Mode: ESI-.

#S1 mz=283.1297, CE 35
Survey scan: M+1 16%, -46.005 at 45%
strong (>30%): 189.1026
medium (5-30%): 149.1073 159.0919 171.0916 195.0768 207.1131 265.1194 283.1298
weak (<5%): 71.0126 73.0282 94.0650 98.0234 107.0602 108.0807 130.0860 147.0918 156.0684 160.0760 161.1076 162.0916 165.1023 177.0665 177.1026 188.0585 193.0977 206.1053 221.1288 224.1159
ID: Tentative composition C13H19N2O5-. This ion alone may not settle the call. Observed at 7.4 min.

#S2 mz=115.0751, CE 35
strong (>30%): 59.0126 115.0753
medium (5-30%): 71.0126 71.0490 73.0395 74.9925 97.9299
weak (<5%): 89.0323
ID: Neutral losses: C4H8 to 59.0126. Fragments with one fitting formula: 73.0395 C2H5N2O-, 71.0126 C3H3O2-, 59.0126 C2H3O2-. Formula: undetermined. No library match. Observed at 7.4 min.

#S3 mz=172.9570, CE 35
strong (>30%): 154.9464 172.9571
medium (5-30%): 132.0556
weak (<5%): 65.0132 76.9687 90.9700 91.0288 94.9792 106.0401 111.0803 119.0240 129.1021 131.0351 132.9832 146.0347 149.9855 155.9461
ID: Tentative formulas, best first: C5H2ClN2OS- (43% of fragment height). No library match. Observed at 7.5 min.

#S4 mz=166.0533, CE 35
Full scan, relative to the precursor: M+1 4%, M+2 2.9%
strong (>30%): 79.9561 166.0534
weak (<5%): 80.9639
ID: Reads as inorganic or metal-containing ion. This scan alone may not settle the call. Confidence 0.78. Observed at 7.5 min.

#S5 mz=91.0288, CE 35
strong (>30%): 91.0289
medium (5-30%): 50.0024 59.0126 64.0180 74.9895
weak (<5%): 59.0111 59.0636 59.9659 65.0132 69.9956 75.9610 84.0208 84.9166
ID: Fragments with one fitting formula: 64.0180 C4H2N-. Formula: undetermined. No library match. The spectrum may be mixed. Observed at 7.6 min.

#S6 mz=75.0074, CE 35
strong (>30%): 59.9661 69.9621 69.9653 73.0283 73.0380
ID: Reads as inorganic or metal-containing ion. Confidence 0.65. The spectrum may be mixed. Observed at 7.7 min.

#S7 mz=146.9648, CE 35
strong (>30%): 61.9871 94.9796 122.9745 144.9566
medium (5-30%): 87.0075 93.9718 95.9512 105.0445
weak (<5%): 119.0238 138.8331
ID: Reads as inorganic or metal-containing ion. Confidence 0.80. Observed at 7.7 min.

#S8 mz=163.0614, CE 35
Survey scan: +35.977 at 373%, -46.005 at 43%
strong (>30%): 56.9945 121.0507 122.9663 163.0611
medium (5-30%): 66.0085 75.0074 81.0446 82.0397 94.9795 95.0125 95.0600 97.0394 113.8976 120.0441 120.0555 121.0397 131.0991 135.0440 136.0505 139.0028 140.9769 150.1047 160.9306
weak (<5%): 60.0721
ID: Tentative composition C7H7N4O-. This ion alone may not settle the call. Observed at 7.7 min.

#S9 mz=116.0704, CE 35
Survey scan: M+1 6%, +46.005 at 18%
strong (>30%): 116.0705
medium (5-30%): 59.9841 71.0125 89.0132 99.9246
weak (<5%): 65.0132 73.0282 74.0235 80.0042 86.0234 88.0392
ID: Neutral losses: C2H4 to 88.0392, C3H6 to 74.0235, C2H7N to 71.0125. Fragments with one fitting formula: 88.0392 C3H6NO2-, 86.0234 C3H4NO2-, 74.0235 C2H4NO2-, 73.0282 C3H5O2-, 71.0125 C3H3O2-. Often a marker: 74.0235 (glycinate); isomers are possible. Formula: undetermined. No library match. Observed at 7.8 min.

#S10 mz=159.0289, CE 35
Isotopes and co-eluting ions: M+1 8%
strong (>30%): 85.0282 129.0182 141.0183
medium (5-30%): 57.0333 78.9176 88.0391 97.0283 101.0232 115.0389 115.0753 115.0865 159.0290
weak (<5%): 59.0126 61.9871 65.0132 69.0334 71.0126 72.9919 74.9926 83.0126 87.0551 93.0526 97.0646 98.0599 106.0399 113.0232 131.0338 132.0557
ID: Tentative composition C6H7O5-. This scan alone may not settle the call. Confidence 0.84. Observed at 7.9 min.
Peaks: 57.0333 C3H5O- | 85.0282 C4H5O2- | 97.0283 C5H5O2- | 101.0232 C4H5O3- | 115.0389 C5H7O3- | 129.0182 C5H5O4- | 131.0338 C5H7O4- | 141.0183 C6H5O4- | 159.0290 C6H7O5- precursor

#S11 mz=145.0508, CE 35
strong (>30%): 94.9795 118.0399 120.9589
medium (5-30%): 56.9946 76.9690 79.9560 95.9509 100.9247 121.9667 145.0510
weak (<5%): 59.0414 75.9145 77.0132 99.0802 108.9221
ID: Tentative composition C7H5N4-. The spectrum may be mixed. Observed at 7.9 min.

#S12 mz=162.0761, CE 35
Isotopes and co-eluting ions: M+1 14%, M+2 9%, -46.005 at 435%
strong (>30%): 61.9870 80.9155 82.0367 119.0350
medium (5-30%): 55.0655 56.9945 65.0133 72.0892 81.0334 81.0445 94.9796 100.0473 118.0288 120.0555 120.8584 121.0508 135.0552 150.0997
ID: Tentative composition C6H12NO4-. This ion alone may not settle the call. Observed at 7.9 min.

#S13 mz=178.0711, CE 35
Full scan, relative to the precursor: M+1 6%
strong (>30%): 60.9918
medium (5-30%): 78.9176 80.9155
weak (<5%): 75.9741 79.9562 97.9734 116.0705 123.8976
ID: Tentative composition C6H12NO5-. Confidence 0.52. Observed at 8.0 min.
Peaks: 60.9918 CHO3-

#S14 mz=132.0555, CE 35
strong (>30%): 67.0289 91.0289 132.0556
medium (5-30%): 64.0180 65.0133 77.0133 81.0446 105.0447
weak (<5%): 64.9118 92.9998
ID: Neutral losses: HCN to 105.0447. Fragments with one fitting formula: 105.0447 C6H5N2-, 91.0289 C5H3N2-, 64.0180 C4H2N-. Formula: undetermined. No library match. Observed at 8.0 min.

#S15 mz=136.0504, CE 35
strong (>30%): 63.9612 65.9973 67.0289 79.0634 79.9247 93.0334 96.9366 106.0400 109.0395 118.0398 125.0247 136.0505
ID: Tentative composition C6H6N3O-. This scan alone may not settle the call. Confidence 0.64. Observed at 8.0 min.
Peaks: 65.9973 C3NO- | 67.0289 C3H3N2- | 106.0400 C5H4N3- | 109.0395 C5H5N2O- | 118.0398 C6H4N3- | 136.0505 C6H6N3O- precursor

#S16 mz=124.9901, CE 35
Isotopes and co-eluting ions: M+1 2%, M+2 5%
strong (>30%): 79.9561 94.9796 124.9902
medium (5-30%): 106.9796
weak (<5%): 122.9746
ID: Reads as inorganic or metal-containing ion. Confidence 0.80. Observed at 8.0 min.

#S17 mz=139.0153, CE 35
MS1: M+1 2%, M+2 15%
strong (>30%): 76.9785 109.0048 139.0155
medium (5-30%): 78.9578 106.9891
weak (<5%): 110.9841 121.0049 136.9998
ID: Likely formula C3H9O4P ([M-H]-, ion C3H8O4P-). Confidence 0.86. Observed at 8.0 min.
Ranked candidates for C3H9O4P [M-H]-: Isopropyl dihydrogen phosphate, CC(C)OP(=O)(O)O: 14% | 2-methoxyethylphosphonic acid, COCCP(=O)(O)O: 9% | Trimethyl phosphate, COP(=O)(OC)OC: 8% | 1-hydroxypropan-2-ylphosphonic acid, CC(CO)P(=O)(O)O: 7% | 2-hydroxyethyl(hydroxymethyl)phosphinic acid, O=P(O)(CO)CCO: 4% | other: 58%
Peaks: 78.9578 O3P- | 106.9891 C2H4O3P- | 109.0048 C2H6O3P- | 139.0155 C3H8O4P- precursor

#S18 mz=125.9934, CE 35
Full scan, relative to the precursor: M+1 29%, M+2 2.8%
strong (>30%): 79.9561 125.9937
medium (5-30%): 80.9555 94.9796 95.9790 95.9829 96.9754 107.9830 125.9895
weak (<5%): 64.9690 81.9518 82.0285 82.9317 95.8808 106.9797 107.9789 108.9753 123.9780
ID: Reads as inorganic or metal-containing ion. Confidence 0.80. Observed at 8.0 min.

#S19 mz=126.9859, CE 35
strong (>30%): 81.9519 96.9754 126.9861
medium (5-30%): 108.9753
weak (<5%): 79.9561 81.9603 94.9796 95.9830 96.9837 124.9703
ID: Reads as inorganic or metal-containing ion. Confidence 0.80. Observed at 8.0 min.

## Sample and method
Instrument: Q Exactive
Time: 96 hours
Latitude and longitude as deposited: 48.15 N, 123.01 W
Material: marine particulate matter on filter
Method: HILIC negative mode DDA
Setting: Puget Sound seawater, 8 m depth, summer
Treatment: 13C7,15N-labelled homarine
Dose: 90 nM
Dataset: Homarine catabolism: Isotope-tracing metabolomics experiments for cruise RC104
